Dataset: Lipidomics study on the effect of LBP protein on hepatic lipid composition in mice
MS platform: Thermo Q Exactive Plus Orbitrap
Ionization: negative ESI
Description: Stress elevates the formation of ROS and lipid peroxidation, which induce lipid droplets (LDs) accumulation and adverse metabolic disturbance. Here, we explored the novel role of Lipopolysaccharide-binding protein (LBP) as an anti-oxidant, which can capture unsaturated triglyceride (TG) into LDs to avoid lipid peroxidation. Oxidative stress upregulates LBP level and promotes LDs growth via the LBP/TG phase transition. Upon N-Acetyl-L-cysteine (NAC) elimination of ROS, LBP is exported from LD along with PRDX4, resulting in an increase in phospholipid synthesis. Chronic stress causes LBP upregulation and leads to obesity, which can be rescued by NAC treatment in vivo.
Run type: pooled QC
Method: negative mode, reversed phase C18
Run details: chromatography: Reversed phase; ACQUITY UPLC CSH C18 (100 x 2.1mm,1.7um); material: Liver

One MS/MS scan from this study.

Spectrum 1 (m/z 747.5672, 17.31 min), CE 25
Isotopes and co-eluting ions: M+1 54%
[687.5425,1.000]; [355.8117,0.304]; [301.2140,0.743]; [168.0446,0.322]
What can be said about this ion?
Tentative composition C40H80N2O8P-. Confidence 0.50.
Peak formulas, by exact mass: m/z 687.5425 C38H76N2O6P- loss of C2H4O2; m/z 301.2140 C15H29N2O4-; m/z 168.0446 C11H6NO-
